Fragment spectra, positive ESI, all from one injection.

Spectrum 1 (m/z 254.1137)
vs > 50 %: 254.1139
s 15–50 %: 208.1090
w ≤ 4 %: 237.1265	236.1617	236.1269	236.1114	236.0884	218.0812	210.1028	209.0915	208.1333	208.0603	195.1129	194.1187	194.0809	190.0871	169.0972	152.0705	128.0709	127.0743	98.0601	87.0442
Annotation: Tentative composition C11H16N3O4+. Confidence 0.80. Elutes at 1.0 min.
Peak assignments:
254.1139: C11H16N3O4+ (precursor)
209.0915: C10H13N2O3+ (loss of CH3NO)
208.1090: C10H14N3O2+ (loss of CH2O2)
208.0603: C10H10NO4+ (loss of CH6N2)
195.1129: C10H15N2O2+ (loss of CHNO2)
194.0809: C10H12NO3+ (loss of CH4N2O)
169.0972: C8H13N2O2+ (loss of C3H3NO2)
152.0705: C8H10NO2+
128.0709: C6H10NO2+
98.0601: C5H8NO+
87.0442: C4H7O2+

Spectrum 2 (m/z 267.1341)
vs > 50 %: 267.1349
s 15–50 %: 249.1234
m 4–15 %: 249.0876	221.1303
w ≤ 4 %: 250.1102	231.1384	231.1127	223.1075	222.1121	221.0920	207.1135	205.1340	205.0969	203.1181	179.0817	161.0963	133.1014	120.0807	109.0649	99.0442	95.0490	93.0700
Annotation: Tentative composition C13H19N2O4+. Confidence 0.88. Elutes at 1.0 min.
Peak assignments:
267.1349: C13H19N2O4+ (precursor)
249.1234: C13H17N2O3+ (loss of H2O)
231.1127: C13H15N2O2+ (loss of 2 H2O)
223.1075: C11H15N2O3+ (loss of C2H4O)
222.1121: C12H16NO3+ (loss of CH3NO)
221.0920: C11H13N2O3+ (loss of C2H6O)
207.1135: C11H15N2O2+ (loss of C2H4O2)
205.1340: C12H17N2O+ (loss of CH2O3)
205.0969: C11H13N2O2+ (loss of C2H6O2)
203.1181: C12H15N2O+ (loss of CH2O2 + H2O)
179.0817: C9H11N2O2+ (loss of C4H8O2)
161.0963: C11H13O+
133.1014: C10H13+
120.0807: C8H10N+
109.0649: C7H9O+
99.0442: C5H7O2+
95.0490: C6H7O+
93.0700: C7H9+

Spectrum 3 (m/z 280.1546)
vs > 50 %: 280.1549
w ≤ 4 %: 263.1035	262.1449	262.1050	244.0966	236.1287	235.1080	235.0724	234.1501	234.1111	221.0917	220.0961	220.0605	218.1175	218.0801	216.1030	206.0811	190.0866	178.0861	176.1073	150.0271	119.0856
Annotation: Tentative composition C15H22NO4+. Elutes at 1.1 min.

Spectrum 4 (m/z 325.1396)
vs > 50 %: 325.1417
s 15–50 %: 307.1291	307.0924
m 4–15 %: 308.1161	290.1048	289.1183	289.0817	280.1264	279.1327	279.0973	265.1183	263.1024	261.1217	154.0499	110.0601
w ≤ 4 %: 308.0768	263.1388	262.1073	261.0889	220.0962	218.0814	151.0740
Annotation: Precursor loses H2O to 307.1291, 2 H2O to 289.1183, C2H6O to 279.0973, C2H4O2 to 265.1183. Small ions: 154.0499 C7H8NO3+, 110.0601 C6H8NO+. No confident formula. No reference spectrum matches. Elutes at 1.1 min.

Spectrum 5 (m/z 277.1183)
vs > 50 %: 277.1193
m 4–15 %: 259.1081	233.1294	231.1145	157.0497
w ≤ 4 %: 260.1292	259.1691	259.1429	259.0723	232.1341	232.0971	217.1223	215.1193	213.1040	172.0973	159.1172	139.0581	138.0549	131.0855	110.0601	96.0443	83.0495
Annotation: Likely formula C14H16N2O4 ([M+H]+, ion C14H17N2O4+). Confidence 0.80. Elutes at 1.2 min.
Peak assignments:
277.1193: C14H17N2O4+ (precursor)
259.1081: C14H15N2O3+ (loss of H2O)
233.1294: C13H17N2O2+ (loss of CO2)
232.0971: C13H14NO3+ (loss of CH3NO)
172.0973: C8H14NO3+
159.1172: C12H15+
157.0497: C7H9O4+
138.0549: C7H8NO2+
131.0855: C10H11+
110.0601: C6H8NO+
96.0443: C5H6NO+
83.0495: C5H7O+

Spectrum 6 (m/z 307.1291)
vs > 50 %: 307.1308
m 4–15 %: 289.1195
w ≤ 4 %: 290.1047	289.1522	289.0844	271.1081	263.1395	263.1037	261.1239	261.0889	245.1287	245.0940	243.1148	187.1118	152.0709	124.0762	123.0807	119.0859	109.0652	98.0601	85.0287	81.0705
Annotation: Precursor loses H2O to 289.1195, 2 H2O to 271.1081, CO2 to 263.1395, CH2O2 to 261.1239. Small ions: 152.0709 C8H10NO2+, 124.0762 C7H10NO+, 123.0807 C8H11O+, 119.0859 C9H11+, 109.0652 C7H9O+, 98.0601 C5H8NO+, 85.0287 C4H5O2+. No confident formula. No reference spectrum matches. Elutes at 1.2 min.

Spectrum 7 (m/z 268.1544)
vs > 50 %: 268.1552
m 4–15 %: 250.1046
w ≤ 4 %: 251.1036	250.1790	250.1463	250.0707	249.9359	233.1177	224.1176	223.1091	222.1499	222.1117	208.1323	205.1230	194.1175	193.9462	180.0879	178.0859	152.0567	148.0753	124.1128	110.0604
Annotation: Tentative composition C14H22NO4+. A better scan would help confirm this. Confidence 0.84. Elutes at 1.2 min.
Peak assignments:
268.1552: C14H22NO4+ (precursor)
233.1177: C14H17O3+ (loss of H2O + NH3)
222.1499: C13H20NO2+ (loss of CH2O2)
222.1117: C12H16NO3+ (loss of C2H6O)
208.1323: C12H18NO2+ (loss of C2H4O2)
205.1230: C13H17O2+ (loss of CH5NO2)
194.1175: C11H16NO2+ (loss of C3H6O2)
178.0859: C10H12NO2+ (loss of C4H10O2)
148.0753: C9H10NO+
124.1128: C8H14N+
110.0604: C6H8NO+

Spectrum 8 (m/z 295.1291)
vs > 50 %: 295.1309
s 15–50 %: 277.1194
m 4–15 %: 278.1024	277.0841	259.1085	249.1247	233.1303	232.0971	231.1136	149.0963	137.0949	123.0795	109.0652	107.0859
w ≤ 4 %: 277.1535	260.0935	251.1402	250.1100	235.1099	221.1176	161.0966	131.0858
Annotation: Precursor loses H2O to 277.1194, 2 H2O to 259.1085, CH2O2 to 249.1247, CH2O2 + H2O to 231.1136. Small ions: 149.0963 C10H13O+, 131.0858 C10H11+, 109.0652 C7H9O+, 107.0859 C8H11+. No confident formula. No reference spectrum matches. Elutes at 1.2 min.

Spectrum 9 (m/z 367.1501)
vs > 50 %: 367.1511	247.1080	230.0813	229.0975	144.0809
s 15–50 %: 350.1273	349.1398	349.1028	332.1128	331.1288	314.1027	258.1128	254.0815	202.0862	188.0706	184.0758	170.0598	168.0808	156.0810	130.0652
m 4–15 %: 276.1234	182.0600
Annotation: Precursor loses H2O to 349.1398, H2O + NH3 to 332.1128, 2 H2O to 331.1288. Formula candidates: C17H23N2O7+ 0.93. If right, neutral C17H22N2O7, [M+H]+. Assuming C17H23N2O7+: peaks explained: 349.1398 C17H21N2O6+, 332.1128 C17H18NO6+, 331.1288 C17H19N2O5+, 314.1027 C17H16NO5+, 276.1234 C15H18NO4+, 258.1128 C15H16NO3+, 254.0815 C15H12NO3+, 247.1080 C13H15N2O3+, 230.0813 C13H12NO3+, 229.0975 C13H13N2O2+, 202.0862 C12H12NO2+, 188.0706 C11H10NO2+, 184.0758 C12H10NO+, 182.0600 C12H8NO+, 170.0598 C11H8NO+, 168.0808 C12H10N+, 156.0810 C11H10N+, 144.0809 C10H10N+, 130.0652 C9H8N+. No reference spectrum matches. Elutes at 1.3 min.

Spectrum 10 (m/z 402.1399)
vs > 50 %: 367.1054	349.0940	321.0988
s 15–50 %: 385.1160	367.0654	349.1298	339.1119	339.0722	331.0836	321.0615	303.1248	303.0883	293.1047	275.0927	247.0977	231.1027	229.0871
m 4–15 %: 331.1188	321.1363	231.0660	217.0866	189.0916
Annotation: Composition C17H24NO10+; not identified further. A better scan would help confirm this. Elutes at 1.3 min.

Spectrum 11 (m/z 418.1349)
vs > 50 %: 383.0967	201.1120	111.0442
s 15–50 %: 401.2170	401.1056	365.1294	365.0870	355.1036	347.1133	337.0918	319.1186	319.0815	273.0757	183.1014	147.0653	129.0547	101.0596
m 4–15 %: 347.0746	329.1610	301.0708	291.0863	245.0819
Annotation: Likely formula C17H20O11 ([M+NH4]+, ion C17H24NO11+). Confidence 0.89. Elutes at 1.3 min.
Peak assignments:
383.0967: C17H19O10+ (loss of H2O + NH3)
365.0870: C17H17O9+ (loss of 2 H2O + NH3)
337.0918: C16H17O8+ (loss of CH7NO3)
319.0815: C16H15O7+ (loss of CH9NO4)
301.0708: C16H13O6+
291.0863: C15H15O6+
273.0757: C15H13O5+
245.0819: C14H13O4+
201.1120: C10H17O4+
183.1014: C10H15O3+
147.0653: C6H11O4+
129.0547: C6H9O3+
111.0442: C6H7O2+
101.0596: C5H9O2+

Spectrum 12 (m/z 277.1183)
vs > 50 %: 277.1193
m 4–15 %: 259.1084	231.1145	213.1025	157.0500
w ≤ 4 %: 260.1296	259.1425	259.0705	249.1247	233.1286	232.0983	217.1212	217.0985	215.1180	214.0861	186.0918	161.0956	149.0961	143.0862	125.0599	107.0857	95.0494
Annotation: Likely formula C14H16N2O4 ([M+H]+, ion C14H17N2O4+). Confidence 0.71. Elutes at 1.6 min.
Peak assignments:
277.1193: C14H17N2O4+ (precursor)
259.1084: C14H15N2O3+ (loss of H2O)
233.1286: C13H17N2O2+ (loss of CO2)
215.1180: C13H15N2O+ (loss of CH2O3)
214.0861: C13H12NO2+ (loss of CH5NO2)
213.1025: C13H13N2O+ (loss of CH2O2 + H2O)
186.0918: C12H12NO+ (loss of C2H5NO3)
161.0956: C11H13O+
157.0500: C7H9O4+
149.0961: C10H13O+
143.0862: C11H11+
125.0599: C7H9O2+
107.0857: C8H11+
95.0494: C6H7O+

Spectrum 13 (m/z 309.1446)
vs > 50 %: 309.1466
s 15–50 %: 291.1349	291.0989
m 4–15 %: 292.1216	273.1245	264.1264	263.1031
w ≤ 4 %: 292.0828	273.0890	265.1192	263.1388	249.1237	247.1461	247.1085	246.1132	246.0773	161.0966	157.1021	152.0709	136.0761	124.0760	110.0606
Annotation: Precursor loses H2O to 291.1349, 2 H2O to 273.1245, C2H6O to 263.1031, C2H4O2 to 249.1237. Small ions: 152.0709 C8H10NO2+, 136.0761 C8H10NO+, 124.0760 C7H10NO+, 110.0606 C6H8NO+. No confident formula. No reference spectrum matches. Elutes at 1.7 min.

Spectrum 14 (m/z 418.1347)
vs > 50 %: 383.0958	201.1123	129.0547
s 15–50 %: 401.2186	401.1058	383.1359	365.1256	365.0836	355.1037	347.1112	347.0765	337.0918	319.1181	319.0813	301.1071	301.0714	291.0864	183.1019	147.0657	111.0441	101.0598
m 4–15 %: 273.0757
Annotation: Likely formula C17H20O11 ([M+NH4]+, ion C17H24NO11+). Confidence 0.89. Elutes at 1.7 min.
Peak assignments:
347.0765: C17H15O8+ (loss of H9NO3)
337.0918: C16H17O8+ (loss of CH7NO3)
319.0813: C16H15O7+ (loss of CH9NO4)
301.0714: C16H13O6+
291.0864: C15H15O6+
273.0757: C15H13O5+
201.1123: C10H17O4+
183.1019: C10H15O3+
147.0657: C6H11O4+
129.0547: C6H9O3+
111.0441: C6H7O2+
101.0598: C5H9O2+

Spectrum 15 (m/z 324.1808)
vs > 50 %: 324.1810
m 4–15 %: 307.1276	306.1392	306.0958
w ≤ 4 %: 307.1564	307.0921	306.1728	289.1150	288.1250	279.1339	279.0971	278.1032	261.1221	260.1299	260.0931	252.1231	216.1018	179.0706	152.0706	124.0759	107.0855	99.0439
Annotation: Tentative composition C17H26NO5+. A better scan would help confirm this. Elutes at 1.8 min.

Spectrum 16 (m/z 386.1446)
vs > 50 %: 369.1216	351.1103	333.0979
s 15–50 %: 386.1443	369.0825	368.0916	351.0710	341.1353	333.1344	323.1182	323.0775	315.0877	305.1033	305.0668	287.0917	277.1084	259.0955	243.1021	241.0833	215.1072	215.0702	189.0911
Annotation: Composition C17H24NO9+; not identified further. A better scan would help confirm this. Elutes at 1.8 min.

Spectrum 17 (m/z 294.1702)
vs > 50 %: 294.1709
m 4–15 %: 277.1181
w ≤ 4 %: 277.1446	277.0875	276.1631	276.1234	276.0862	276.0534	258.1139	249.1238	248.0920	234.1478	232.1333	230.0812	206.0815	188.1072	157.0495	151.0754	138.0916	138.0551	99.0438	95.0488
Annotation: Tentative composition C16H24NO4+. Elutes at 1.9 min.

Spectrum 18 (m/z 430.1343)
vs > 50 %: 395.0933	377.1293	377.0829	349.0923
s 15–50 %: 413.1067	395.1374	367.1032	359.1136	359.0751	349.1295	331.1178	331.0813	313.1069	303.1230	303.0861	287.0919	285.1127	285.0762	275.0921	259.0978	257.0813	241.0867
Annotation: Likely formula C18H20O11 ([M+NH4]+, ion C18H24NO11+). Confidence 0.95. Elutes at 1.9 min.
Peak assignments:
413.1067: C18H21O11+ (loss of NH3)
367.1032: C17H19O9+ (loss of CH5NO2)
359.0751: C18H15O8+ (loss of H9NO3)
349.0923: C17H17O8+ (loss of CH7NO3)
331.0813: C17H15O7+ (loss of CH9NO4)
303.1230: C17H19O5+
303.0861: C16H15O6+
287.0919: C16H15O5+
285.1127: C17H17O4+
285.0762: C16H13O5+
275.0921: C15H15O5+
257.0813: C15H13O4+
241.0867: C15H13O3+

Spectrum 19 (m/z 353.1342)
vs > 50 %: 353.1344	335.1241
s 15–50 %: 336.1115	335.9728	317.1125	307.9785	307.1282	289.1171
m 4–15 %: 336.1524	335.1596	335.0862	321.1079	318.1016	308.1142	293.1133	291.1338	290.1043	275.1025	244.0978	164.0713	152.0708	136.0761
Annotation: Tentative composition C16H21N2O7+. Confidence 0.60. Elutes at 1.9 min.
Peak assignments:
353.1344: C16H21N2O7+ (precursor)
335.1241: C16H19N2O6+ (loss of H2O)
321.1079: C15H17N2O6+ (loss of CH4O)
317.1125: C16H17N2O5+ (loss of 2 H2O)
307.1282: C15H19N2O5+ (loss of CH2O2)
293.1133: C14H17N2O5+ (loss of C2H4O2)
291.1338: C15H19N2O4+ (loss of CH2O3)
275.1025: C14H15N2O4+ (loss of C2H6O3)
244.0978: C14H14NO3+
164.0713: C9H10NO2+
152.0708: C8H10NO2+
136.0761: C8H10NO+

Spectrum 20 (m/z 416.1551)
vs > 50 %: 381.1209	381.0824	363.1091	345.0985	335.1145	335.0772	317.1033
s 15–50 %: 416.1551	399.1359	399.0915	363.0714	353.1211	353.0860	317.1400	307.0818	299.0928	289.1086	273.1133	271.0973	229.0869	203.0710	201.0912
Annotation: Composition C18H26NO10+; not identified further. A better scan would help confirm this. Elutes at 1.9 min.

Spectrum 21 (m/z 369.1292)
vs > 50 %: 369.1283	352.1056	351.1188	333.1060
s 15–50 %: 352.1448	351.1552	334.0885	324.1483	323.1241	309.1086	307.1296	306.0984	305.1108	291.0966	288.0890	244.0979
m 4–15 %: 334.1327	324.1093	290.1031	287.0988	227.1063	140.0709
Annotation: Composition C16H21N2O8+; not identified further. A better scan would help confirm this. Confidence 0.92. Elutes at 2.0 min.
Peak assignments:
369.1283: C16H21N2O8+ (precursor)
351.1188: C16H19N2O7+ (loss of H2O)
323.1241: C15H19N2O6+ (loss of CH2O2)
309.1086: C14H17N2O6+ (loss of C2H4O2)
307.1296: C15H19N2O5+ (loss of CH2O3)
305.1108: C12H19NO8+•
290.1031: C15H16NO5+ (loss of CH5NO3)
244.0979: C14H14NO3+
227.1063: C15H15O2+
140.0709: C7H10NO2+

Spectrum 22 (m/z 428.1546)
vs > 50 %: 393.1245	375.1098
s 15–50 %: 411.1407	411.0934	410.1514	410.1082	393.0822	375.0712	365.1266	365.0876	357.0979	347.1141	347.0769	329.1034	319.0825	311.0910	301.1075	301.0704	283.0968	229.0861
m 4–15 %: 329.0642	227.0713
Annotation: Likely formula C19H22O10 ([M+NH4]+, ion C19H26NO10+). Elutes at 2.0 min.

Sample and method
Source given for the study: environmental samples
Acquired on: Q Exactive
Study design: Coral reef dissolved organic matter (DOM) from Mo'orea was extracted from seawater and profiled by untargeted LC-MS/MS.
Material: seawater DOM (PPL extract)
Method: Q Exactive LC-MS/MS, PPL extract
Setting: coral reef, Mo'orea
Title: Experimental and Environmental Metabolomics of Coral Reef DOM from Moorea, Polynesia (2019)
